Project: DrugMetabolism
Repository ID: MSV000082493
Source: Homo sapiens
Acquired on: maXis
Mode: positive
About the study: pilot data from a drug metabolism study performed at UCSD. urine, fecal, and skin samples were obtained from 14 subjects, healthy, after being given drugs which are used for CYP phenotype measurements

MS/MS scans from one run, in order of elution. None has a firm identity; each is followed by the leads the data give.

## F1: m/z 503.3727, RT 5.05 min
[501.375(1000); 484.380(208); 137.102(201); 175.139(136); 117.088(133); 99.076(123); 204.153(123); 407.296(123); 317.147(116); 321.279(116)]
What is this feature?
Best ion formula, uncertain: C31H51O5+. Another ion of the same compound would help confirm this. Some main peaks are unassigned, so the spectrum may be mixed.

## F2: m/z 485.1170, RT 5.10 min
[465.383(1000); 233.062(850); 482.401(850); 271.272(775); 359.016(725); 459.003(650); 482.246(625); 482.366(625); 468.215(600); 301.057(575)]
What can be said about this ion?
Best ion formula, uncertain: C23H21F3N2NaO3S+. Another ion of the same compound would help confirm this.

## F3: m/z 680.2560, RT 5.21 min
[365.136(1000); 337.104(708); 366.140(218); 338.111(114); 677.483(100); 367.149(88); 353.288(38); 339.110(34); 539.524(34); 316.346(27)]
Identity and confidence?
Tentative formulas, best first: C32H42NO15+ (score 0.14, explains 74%). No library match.

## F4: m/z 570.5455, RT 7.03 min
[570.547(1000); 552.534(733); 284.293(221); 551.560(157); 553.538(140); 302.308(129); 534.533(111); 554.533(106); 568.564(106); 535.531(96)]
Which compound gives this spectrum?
Composition C35H72NO4+; not identified further. Likely class: Sphingolipids.
Annotated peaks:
  284.293: C18H38NO+
  552.534: C35H70NO3+ loss of H2O
  570.547: C35H72NO4+ (precursor)

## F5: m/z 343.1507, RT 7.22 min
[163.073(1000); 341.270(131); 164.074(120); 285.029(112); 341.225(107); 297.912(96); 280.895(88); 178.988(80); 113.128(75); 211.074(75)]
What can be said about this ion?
Best ion formula, uncertain: C20H23O5+. Some main peaks are unassigned, so the spectrum may be mixed.
